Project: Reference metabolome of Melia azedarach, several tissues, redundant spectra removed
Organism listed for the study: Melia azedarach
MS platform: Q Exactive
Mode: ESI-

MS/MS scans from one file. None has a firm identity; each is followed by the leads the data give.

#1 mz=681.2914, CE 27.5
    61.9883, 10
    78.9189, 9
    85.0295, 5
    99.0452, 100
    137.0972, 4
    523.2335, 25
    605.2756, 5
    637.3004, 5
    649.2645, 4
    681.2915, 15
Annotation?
Tentative composition C37H45O12-.
Fragment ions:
- 85.0295 = C4H5O2-
- 99.0452 = C5H7O2-
- 523.2335 = C30H35O8-
- 605.2756 = C35H41O9-
- 681.2915 = C37H45O12- (precursor)

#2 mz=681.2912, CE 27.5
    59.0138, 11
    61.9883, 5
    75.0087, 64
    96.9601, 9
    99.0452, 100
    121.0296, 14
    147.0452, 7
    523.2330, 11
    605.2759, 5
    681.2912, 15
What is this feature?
Tentative composition C37H45O12-.
Fragment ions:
- 59.0138 = C2H3O2-
- 75.0087 = C2H3O3-
- 99.0452 = C5H7O2-
- 121.0296 = C7H5O2-
- 147.0452 = C9H7O2-
- 605.2759 = C35H41O9-
- 681.2912 = C37H45O12- (precursor)

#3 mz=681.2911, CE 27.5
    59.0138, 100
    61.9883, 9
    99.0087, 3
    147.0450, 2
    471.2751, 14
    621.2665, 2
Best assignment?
By mass alone: 59.0138 C2H3O2-. Candidate ion formulas, none certain: C31H46N4O11P- (86% of fragment height). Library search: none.

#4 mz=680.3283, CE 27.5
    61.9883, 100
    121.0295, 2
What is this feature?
Tentative composition C34H50NO13-.

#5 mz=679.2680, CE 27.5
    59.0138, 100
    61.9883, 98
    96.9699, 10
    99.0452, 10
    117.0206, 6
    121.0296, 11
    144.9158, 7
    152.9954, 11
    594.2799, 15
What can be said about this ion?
By mass alone: 99.0452 C5H7O2-, 59.0138 C2H3O2-. No formula scored well. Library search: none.

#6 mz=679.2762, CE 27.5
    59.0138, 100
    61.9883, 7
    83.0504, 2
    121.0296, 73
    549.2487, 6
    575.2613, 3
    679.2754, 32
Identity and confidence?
Ion C37H43O12-, likely [M+HCOO]- of C36H42O10; structure open.
Fragment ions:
- 59.0138 = C2H3O2-
- 121.0296 = C7H5O2-
- 679.2754 = C37H43O12- (precursor)

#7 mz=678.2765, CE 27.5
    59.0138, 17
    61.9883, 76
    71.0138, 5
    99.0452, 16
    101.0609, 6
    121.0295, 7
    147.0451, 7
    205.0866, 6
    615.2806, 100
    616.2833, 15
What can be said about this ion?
By mass alone: 101.0609 C5H9O2-, 99.0452 C5H7O2-, 71.0138 C3H3O2-, 59.0138 C2H3O2-. No formula scored well. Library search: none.

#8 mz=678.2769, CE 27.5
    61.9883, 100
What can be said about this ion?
Tentative composition C33H44NO14-.

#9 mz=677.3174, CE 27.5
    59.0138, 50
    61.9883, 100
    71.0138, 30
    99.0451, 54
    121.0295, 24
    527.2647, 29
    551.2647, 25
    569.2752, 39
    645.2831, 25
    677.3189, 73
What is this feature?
By mass alone: 99.0451 C5H7O2-, 71.0138 C3H3O2-, 59.0138 C2H3O2-. No formula scored well. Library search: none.

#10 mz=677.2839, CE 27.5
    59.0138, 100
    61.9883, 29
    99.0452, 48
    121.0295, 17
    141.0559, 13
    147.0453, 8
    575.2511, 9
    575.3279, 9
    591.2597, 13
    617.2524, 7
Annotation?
By mass alone: 141.0559 C7H9O3-, 99.0452 C5H7O2-, 59.0138 C2H3O2-. No formula scored well. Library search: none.

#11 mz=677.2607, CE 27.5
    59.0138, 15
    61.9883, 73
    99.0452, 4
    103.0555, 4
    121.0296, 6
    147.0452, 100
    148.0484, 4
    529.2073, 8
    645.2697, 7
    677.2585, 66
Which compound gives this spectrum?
Tentative composition C37H41O12-.
Fragment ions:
- 59.0138 = C2H3O2-
- 99.0452 = C5H7O2-
- 103.0555 = C8H7-
- 121.0296 = C7H5O2-
- 147.0452 = C9H7O2-
- 677.2585 = C37H41O12- (precursor)

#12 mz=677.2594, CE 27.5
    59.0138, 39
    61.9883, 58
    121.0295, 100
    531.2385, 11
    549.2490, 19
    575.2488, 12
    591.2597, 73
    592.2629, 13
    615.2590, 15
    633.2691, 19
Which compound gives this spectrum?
Losses from the precursor: C3H2O3 to 591.2597. By mass alone: 59.0138 C2H3O2-. No formula scored well. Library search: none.

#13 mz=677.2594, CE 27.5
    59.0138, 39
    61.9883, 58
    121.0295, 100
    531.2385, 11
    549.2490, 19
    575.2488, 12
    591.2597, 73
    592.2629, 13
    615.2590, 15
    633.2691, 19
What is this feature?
Losses from the precursor: C3H2O3 to 591.2597. By mass alone: 59.0138 C2H3O2-. No formula scored well. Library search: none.

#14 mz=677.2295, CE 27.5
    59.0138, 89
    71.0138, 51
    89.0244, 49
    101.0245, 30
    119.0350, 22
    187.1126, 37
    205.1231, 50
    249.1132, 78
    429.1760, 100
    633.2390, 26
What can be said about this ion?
Ion C29H41O18-, likely [M-H]- of C29H42O18; structure open.
Fragment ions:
- 59.0138 = C2H3O2-
- 71.0138 = C3H3O2-
- 89.0244 = C3H5O3-
- 101.0245 = C4H5O3-
- 119.0350 = C4H7O4-
- 187.1126 = C13H15O-
- 205.1231 = C13H17O2-
- 249.1132 = C14H17O4-

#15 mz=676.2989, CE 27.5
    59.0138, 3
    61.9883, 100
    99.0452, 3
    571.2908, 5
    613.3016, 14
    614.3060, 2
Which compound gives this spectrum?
Tentative composition C34H46NO13-.

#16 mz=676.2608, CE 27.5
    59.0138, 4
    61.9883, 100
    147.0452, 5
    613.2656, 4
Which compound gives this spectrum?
Candidate ion formulas, none certain: C33H42NO14- (100% of fragment height). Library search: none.

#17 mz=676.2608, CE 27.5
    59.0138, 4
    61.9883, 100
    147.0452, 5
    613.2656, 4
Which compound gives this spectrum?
Candidate ion formulas, none certain: C33H42NO14- (100% of fragment height). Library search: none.

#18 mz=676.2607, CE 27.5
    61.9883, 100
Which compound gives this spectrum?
Candidate ion formulas, none certain: C33H42NO14- (100% of fragment height). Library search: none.

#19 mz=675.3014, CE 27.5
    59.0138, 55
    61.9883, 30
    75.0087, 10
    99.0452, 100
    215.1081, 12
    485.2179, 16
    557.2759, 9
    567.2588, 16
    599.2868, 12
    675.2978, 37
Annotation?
Tentative composition C35H47O13-.
Fragment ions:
- 59.0138 = C2H3O2-
- 75.0087 = C2H3O3-
- 99.0452 = C5H7O2-
- 215.1081 = C14H15O2-
- 485.2179 = C27H33O8-
- 557.2759 = C31H41O9-
- 599.2868 = C33H43O10-
- 675.2978 = C35H47O13- (precursor)

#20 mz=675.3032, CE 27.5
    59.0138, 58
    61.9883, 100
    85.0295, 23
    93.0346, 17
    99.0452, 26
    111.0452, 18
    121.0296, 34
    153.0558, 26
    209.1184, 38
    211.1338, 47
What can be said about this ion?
By mass alone: 153.0558 C8H9O3-, 111.0452 C6H7O2-, 99.0452 C5H7O2-, 93.0346 C6H5O-, 85.0295 C4H5O2-, 59.0138 C2H3O2-. Possible markers: 93.0346 (phenolate). Candidate ion formulas, none certain: C36H43N4O9- (89% of fragment height). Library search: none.

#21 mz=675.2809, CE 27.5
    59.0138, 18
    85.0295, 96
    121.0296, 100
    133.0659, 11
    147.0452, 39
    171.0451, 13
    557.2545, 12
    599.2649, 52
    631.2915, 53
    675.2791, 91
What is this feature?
Tentative composition C38H43O11-.
Fragment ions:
- 59.0138 = C2H3O2-
- 85.0295 = C4H5O2-
- 121.0296 = C7H5O2-
- 133.0659 = C9H9O-
- 147.0452 = C9H7O2-
- 171.0451 = C11H7O2-
- 557.2545 = C34H37O7-
- 599.2649 = C36H39O8-
- 631.2915 = C37H43O9-
- 675.2791 = C38H43O11- (precursor)

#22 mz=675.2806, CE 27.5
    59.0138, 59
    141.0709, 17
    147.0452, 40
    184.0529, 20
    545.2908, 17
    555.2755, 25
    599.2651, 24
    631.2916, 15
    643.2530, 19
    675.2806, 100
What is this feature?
Losses from the precursor: CO2 to 631.2916. By mass alone: 141.0709 C11H9-, 59.0138 C2H3O2-. No formula scored well. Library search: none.

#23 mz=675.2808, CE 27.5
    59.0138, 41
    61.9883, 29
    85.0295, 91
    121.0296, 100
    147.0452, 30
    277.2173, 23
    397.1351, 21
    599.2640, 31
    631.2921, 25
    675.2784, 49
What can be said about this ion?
Tentative composition C38H43O11-.
Fragment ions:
- 59.0138 = C2H3O2-
- 85.0295 = C4H5O2-
- 121.0296 = C7H5O2-
- 147.0452 = C9H7O2-
- 277.2173 = C18H29O2-
- 631.2921 = C37H43O9-
- 675.2784 = C38H43O11- (precursor)

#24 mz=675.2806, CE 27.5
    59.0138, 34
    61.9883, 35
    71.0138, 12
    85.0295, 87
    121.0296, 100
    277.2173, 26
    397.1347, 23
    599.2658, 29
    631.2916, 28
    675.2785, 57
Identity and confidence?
Losses from the precursor: CO2 to 631.2916. By mass alone: 85.0295 C4H5O2-, 71.0138 C3H3O2-, 59.0138 C2H3O2-. No formula scored well. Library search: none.

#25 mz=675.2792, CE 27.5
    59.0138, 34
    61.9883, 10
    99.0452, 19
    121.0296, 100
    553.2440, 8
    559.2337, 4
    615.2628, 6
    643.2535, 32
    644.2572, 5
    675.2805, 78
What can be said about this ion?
Losses from the precursor: CH4O to 643.2535. By mass alone: 99.0452 C5H7O2-, 59.0138 C2H3O2-. No formula scored well. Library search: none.

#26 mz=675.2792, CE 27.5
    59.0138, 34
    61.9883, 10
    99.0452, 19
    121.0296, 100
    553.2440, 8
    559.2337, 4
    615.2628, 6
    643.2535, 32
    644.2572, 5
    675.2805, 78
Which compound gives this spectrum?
Losses from the precursor: CH4O to 643.2535. By mass alone: 99.0452 C5H7O2-, 59.0138 C2H3O2-. No formula scored well. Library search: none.

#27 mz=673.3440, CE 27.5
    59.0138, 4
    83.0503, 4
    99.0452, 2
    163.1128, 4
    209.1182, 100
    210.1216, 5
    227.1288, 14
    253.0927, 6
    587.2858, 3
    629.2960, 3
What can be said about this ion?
Likely the lipid MGDG 24:4;O4 (C33H54O14, [M-H]-).
Fragment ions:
- 59.0138 = C2H3O2-
- 83.0503 = C5H7O-
- 209.1182 = C12H17O3-
- 227.1288 = C12H19O4-
- 253.0927 = C9H17O8-

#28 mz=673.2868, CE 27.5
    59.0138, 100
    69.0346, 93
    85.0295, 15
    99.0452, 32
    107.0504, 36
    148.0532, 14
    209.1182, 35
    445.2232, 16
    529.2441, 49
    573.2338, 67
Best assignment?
Tentative composition C35H45O13-.
Fragment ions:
- 59.0138 = C2H3O2-
- 69.0346 = C4H5O-
- 85.0295 = C4H5O2-
- 99.0452 = C5H7O2-
- 107.0504 = C7H7O-
- 148.0532 = C9H8O2-•
- 209.1182 = C12H17O3-
- 445.2232 = C25H33O7-
- 529.2441 = C29H37O9-
- 573.2338 = C30H37O11-

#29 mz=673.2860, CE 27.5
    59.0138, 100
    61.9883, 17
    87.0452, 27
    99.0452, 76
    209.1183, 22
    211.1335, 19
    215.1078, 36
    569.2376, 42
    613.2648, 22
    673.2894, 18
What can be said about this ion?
Tentative composition C35H45O13-.
Fragment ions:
- 59.0138 = C2H3O2-
- 87.0452 = C4H7O2-
- 99.0452 = C5H7O2-
- 209.1183 = C12H17O3-
- 215.1078 = C14H15O2-
- 673.2894 = C35H45O13- (precursor)

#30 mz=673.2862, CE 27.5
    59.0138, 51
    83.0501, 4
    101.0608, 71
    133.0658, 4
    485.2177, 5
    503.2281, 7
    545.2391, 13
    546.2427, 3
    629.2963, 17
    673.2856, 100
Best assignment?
Ion C35H45O13-, likely [M-H]- of C35H46O13; structure open. Class: Prenol lipids.
Fragment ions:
- 59.0138 = C2H3O2-
- 83.0501 = C5H7O-
- 101.0608 = C5H9O2-
- 133.0658 = C9H9O-
- 545.2391 = C29H37O10-
- 673.2856 = C35H45O13- (precursor)
Chance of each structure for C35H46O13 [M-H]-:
- Trichilin A, CCC(C)C(=O)OC1OCC23C(O)C(OC(C)=O)C(OC(C)=O)C1(C)C2CC(O)C1(C)C3C(=O)C(O)C2(C)C(c3ccoc3)CC3OC321: 0.14
- CCC(C)C(=O)OC1OCC23C(OC(C)=O)C(O)C(OC(C)=O)C1(C)C2CC(O)C1(C)C3C(=O)C(O)C2(C)C(c3ccoc3)CC3OC321: 0.06
- none of these: 0.80

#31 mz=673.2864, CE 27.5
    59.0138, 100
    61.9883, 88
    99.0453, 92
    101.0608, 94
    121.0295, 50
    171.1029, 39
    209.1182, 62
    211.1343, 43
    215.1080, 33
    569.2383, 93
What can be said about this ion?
Tentative composition C35H45O13-.
Fragment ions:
- 59.0138 = C2H3O2-
- 99.0453 = C5H7O2-
- 101.0608 = C5H9O2-
- 121.0295 = C7H5O2-
- 171.1029 = C9H15O3-
- 209.1182 = C12H17O3-
- 211.1343 = C12H19O3-
- 215.1080 = C14H15O2-

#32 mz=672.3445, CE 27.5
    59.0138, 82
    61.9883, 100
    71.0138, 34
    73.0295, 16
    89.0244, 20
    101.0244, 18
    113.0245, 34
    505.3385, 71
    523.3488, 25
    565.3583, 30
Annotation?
By mass alone: 113.0245 C5H5O3-, 101.0244 C4H5O3-, 89.0244 C3H5O3-, 73.0295 C3H5O2-, 71.0138 C3H3O2-, 59.0138 C2H3O2-. Possible markers: 113.0245 (hexuronic acid or hexose fragment), 89.0244 (lactate). No formula scored well. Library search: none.

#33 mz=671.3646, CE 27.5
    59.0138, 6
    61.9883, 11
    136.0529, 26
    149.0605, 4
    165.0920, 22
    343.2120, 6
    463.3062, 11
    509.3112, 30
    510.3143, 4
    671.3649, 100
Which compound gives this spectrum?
By mass alone: 59.0138 C2H3O2-. No formula scored well. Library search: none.

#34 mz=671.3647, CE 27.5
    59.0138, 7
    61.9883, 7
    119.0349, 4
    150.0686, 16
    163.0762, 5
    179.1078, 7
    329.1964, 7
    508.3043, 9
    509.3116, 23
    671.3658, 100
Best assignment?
Ion formula C34H55O13-; adduct and structure open.
Fragment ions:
- 59.0138 = C2H3O2-
- 119.0349 = C4H7O4-
- 150.0686 = C9H10O2-•
- 163.0762 = C10H11O2-
- 179.1078 = C11H15O2-
- 508.3043 = C28H44O8-•
- 671.3658 = C34H55O13- (precursor)
